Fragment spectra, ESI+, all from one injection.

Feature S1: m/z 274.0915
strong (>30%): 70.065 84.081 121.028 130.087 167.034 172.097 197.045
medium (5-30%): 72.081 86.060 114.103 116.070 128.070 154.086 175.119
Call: Main product ions: 172.097 C8H14NO3+, 121.028 C7H5O2+, 84.081 C5H10N+. Tentatively N-acetylneuraminate, CC(=O)NC1C(O)CC(O)(C(=O)O)OC1C(O)C(O)CO or a related isomer (C11H19NO9, [M+H-2H2O]+). Confidence 0.62. RT 0.3 min.
Candidates, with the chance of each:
  N-acetylneuraminate, CC(=O)NC1C(O)CC(O)(C(=O)O)OC1C(O)C(O)CO as [M+H-2H2O]+: 0.48
  5-N-Acetyl-2-deoxy-2,3-didehydro-neuraminic acid, CC(=O)NC1C(O)C=C(C(=O)O)OC1C(O)C(O)CO as [M+H-H2O]+: 0.21
  N-acetyl-2,7-anhydro-alpha-neuraminic acid, CC(=O)NC1C(O)CC2(C(=O)O)OC(C(O)CO)C1O2 as [M+H-H2O]+: 0.04
  Aceneuramic acid, CC(=O)NC(C(O)CC(=O)C(=O)O)C(O)C(O)C(O)CO as [M+H-2H2O]+: 0.04
  CC(=O)NC1C2CC(O)(OC1C(O)C(O)CO)C(=O)O2 as [M+H-H2O]+: 0.03
  something else: 0.20

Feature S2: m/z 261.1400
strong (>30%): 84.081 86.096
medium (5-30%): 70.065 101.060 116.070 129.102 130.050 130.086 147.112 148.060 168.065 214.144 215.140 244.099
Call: Fragments with one fitting formula: 147.112 C6H15N2O2+, 70.065 C4H8N+. RT 0.4 min.

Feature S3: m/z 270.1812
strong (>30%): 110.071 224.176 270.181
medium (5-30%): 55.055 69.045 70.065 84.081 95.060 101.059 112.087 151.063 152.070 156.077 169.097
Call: Peaks explained: 224.176 C12H22N3O+, 156.077 C6H10N3O2+, 110.071 C5H8N3+, 84.081 C5H10N+. Ion C13H24N3O3+, likely [M+H]+ of C13H23N3O3; structure open. Likely class: Carboxylic acids and derivatives. Confidence 0.75. RT 0.5 min.

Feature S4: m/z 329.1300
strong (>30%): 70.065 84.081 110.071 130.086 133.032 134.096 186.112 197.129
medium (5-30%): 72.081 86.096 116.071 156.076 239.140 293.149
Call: Fragments with one fitting formula: 134.096 C9H12N+, 110.071 C5H8N3+, 84.081 C5H10N+. Possible markers: 110.071 (histidine immonium), 84.081 (lysine or pipecolate immonium). RT 0.6 min.

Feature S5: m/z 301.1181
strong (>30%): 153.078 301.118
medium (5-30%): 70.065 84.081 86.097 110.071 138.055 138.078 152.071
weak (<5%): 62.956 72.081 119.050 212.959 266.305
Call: Formula candidates: C16H17N2O4+ (score 0.89, explains 62%). If right, neutral C16H16N2O4, [M+H]+. Assuming C16H17N2O4+: peaks explained: 152.071 C8H10NO2+, 84.081 C5H10N+, 70.065 C4H8N+. RT 0.7 min.

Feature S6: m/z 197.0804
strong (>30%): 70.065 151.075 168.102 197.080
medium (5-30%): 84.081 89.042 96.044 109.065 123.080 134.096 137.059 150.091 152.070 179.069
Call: Precursor loses H2O to 179.069, CH2O2 to 151.075, C2H4O2 to 137.059, C2H2O3 to 123.080. Fragments with one fitting formula: 152.070 C8H10NO2+, 134.096 C9H12N+, 123.080 C8H11O+. RT 0.7 min.

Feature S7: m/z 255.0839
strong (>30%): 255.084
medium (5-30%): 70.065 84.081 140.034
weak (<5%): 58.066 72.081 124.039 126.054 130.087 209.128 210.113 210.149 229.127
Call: Fragments with one fitting formula: 84.081 C5H10N+, 72.081 C4H10N+, 70.065 C4H8N+. Possible markers: 84.081 (lysine or pipecolate immonium), 70.065 (proline immonium). RT 0.7 min.

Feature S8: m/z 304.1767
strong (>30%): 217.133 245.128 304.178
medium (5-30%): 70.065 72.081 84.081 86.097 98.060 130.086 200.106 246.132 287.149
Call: Fragments: 245.128 C14H17N2O2+, 217.133 C13H17N2O+. [M+H]+ of C15H21N5O2; probably N=C(N)NCCCC1NC(=O)C(Cc2ccccc2)NC1=O or a near isomer. Likely class: Carboxylic acids and derivatives. Confidence 0.74. RT 0.7 min.
Candidates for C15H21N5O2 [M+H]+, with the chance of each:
  N=C(N)NCCCC1NC(=O)C(Cc2ccccc2)NC1=O: 0.74
  something else: 0.26

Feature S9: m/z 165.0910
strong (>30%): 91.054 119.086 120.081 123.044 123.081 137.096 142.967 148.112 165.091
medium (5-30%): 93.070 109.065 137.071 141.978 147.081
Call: Precursor loses CO to 137.096, C2H2O to 123.081, C3H6 to 123.044, CH2O2 to 119.086. Fragments with one fitting formula: 137.096 C9H13O+, 120.081 C8H10N+, 119.086 C9H11+. Possible markers: 120.081 (phenylalanine immonium). RT 0.7 min.

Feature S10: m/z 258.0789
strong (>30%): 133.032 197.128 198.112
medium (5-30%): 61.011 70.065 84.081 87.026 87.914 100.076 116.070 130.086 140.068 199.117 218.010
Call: Best ion formula, uncertain: C11H16NO4S+. This spectrum alone may not be enough to confirm it. Confidence 0.69. RT 0.7 min.

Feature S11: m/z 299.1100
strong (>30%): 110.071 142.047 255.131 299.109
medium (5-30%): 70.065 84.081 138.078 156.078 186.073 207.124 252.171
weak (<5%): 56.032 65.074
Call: Fragments with one fitting formula: 138.078 C5H8N5+, 110.071 C5H8N3+, 84.081 C5H10N+. Possible markers: 110.071 (histidine immonium), 84.081 (lysine or pipecolate immonium). RT 0.7 min.

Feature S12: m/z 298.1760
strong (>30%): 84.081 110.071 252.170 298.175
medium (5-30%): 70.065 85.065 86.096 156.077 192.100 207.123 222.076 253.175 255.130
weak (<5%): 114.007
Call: Best ion formula, uncertain: C14H24N3O4+. This scan alone may not settle the call. Confidence 0.72. RT 0.8 min.

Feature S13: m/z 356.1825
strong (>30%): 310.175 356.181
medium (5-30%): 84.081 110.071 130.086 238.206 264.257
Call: Assigned ions: 130.086 C6H12NO2+, 110.071 C5H8N3+, 84.081 C5H10N+. Best ion formula, uncertain: C16H26N3O6+. RT 0.8 min.

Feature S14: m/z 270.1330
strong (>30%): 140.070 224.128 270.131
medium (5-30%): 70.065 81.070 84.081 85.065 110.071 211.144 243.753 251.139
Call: Precursor loses CH2O2 to 224.128. Fragments with one fitting formula: 140.070 C7H10NO2+, 85.065 C5H9O+, 70.065 C4H8N+. Possible markers: 70.065 (proline immonium). RT 0.9 min.

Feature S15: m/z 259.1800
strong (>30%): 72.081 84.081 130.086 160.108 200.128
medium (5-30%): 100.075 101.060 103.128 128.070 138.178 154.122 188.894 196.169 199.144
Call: Fragments with one fitting formula: 100.075 C5H10NO+, 84.081 C5H10N+, 72.081 C4H10N+. Possible markers: 84.081 (lysine or pipecolate immonium). RT 0.9 min.

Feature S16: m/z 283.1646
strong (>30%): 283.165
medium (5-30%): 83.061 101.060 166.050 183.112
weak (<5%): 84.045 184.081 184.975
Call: Ion C14H23N2O4+, likely [M+H]+ of C14H22N2O4; structure open. This scan alone may not settle the call. Confidence 0.75. RT 1.1 min.

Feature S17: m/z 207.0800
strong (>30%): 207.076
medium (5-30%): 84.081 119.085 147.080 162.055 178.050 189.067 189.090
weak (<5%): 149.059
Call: Probably not a sample metabolite as such: calcium adduct ion, CaC9H15N2O+. Confidence 0.52. RT 1.1 min.

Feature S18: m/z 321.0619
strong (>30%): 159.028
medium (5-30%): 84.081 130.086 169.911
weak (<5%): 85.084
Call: Assigned ions: 159.028 C5H4N4NaO+, 84.081 C5H10N+. Tentatively 5'-Methylthioinosine, CSCC1OC(n2cnc3c(=O)[nH]cnc32)C(O)C1O (C11H14N4O4S, [M+Na]+). Confidence 0.54. RT 1.2 min.
Candidates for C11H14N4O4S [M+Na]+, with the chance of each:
  5'-Methylthioinosine, CSCC1OC(n2cnc3c(=O)[nH]cnc32)C(O)C1O: 0.54
  CC1(n2cnc3c(=O)[nH]cnc32)OC(CO)C(O)C1S: 0.05
  CSC1OC(Cn2cnc3c(=O)[nH]cnc32)C(O)C1O: 0.04
  something else: 0.37

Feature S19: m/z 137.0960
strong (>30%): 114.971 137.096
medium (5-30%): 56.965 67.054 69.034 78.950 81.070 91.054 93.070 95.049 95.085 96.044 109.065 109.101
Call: Ion formula C9H13O+; adduct and structure open. RT 1.5 min.

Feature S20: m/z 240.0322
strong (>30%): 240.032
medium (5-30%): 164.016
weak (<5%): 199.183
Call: Best ion formula, uncertain: C10H10NO4S+. This scan alone may not settle the call. Confidence 0.69. RT 1.6 min.

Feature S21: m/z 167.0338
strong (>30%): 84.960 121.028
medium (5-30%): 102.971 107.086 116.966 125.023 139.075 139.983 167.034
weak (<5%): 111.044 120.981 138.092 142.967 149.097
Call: Main product ions: 125.023 C6H5O3+, 121.028 C7H5O2+, 111.044 C6H7O2+. Best ion formula, uncertain: C8H7O4+. Some main peaks are unassigned, so the spectrum may be mixed. RT 1.7 min.

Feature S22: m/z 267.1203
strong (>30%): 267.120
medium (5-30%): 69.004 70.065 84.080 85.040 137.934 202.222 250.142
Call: Fragments with one fitting formula: 85.040 C3H5N2O+, 84.080 C5H10N+, 70.065 C4H8N+. Possible markers: 84.080 (lysine or pipecolate immonium), 70.065 (proline immonium). RT 2.0 min.

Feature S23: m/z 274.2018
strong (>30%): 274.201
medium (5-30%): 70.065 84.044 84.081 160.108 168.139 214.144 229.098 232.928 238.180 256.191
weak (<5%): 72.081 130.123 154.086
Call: Precursor loses H2O to 256.191, 2 H2O to 238.180. Fragments with one fitting formula: 168.139 C10H18NO+, 84.081 C5H10N+, 84.044 C4H6NO+. Possible markers: 84.081 (lysine or pipecolate immonium), 84.044 (glutamate or glutamine fragment). RT 2.2 min.

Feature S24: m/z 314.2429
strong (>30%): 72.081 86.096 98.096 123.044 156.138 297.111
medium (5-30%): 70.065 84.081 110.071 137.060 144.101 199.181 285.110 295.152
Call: Fragments with one fitting formula: 156.138 C9H18NO+, 98.096 C6H12N+, 72.081 C4H10N+. RT 2.4 min.

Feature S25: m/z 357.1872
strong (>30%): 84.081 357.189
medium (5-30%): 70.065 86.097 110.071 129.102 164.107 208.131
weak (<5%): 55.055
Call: Formula candidates: C14H25N6O5+ (score 0.47, explains 100%). Fragments with one fitting formula: 110.071 C5H8N3+, 84.081 C5H10N+, 70.065 C4H8N+. Possible markers: 110.071 (histidine immonium), 84.081 (lysine or pipecolate immonium), 70.065 (proline immonium). RT 2.5 min.

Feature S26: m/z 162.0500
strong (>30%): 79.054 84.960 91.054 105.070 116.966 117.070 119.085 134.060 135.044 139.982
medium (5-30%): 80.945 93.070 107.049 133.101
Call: Fragments with one fitting formula: 117.070 C9H9+, 91.054 C7H7+. Possible markers: 91.054 (benzyl or tropylium). RT 2.5 min.

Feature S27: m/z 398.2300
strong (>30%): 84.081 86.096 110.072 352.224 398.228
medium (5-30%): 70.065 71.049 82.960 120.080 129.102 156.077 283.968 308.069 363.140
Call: Peaks explained: 352.224 C18H30N3O4+, 110.072 C5H8N3+, 86.096 C5H12N+, 84.081 C5H10N+. Best ion formula, uncertain: C19H32N3O6+. Confidence 0.69. RT 2.5 min.

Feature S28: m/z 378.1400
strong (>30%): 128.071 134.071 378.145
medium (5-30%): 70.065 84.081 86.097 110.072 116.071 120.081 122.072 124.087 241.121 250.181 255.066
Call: Formula candidates: C16H20N5O6+ (score 0.47, explains 87%). Fragments with one fitting formula: 134.071 C7H8N3+, 128.071 C6H10NO2+, 84.081 C5H10N+. Possible markers: 84.081 (lysine or pipecolate immonium). RT 2.6 min.

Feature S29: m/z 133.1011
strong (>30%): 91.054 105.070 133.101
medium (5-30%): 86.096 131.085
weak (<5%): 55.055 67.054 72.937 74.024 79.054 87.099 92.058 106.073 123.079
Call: Precursor loses C2H4 to 105.070, C3H6 to 91.054. Fragments with one fitting formula: 131.085 C10H11+, 105.070 C8H9+, 91.054 C7H7+. Possible markers: 91.054 (benzyl or tropylium). RT 2.6 min.

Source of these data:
Species: Mus musculus
Acquired on: Q Exactive
Run details: material: stool; sleep: sleep deprivation; extract: methanol-water (1:1); latitude and longitude as deposited: 42.06 N, 87.67 W; treatment: MV; method: C18 reverse phase, positive mode, Q Exactive; time: pre sleep deprivation; strain: C57BL/6N
Study: ONR Primary - Stool
Repository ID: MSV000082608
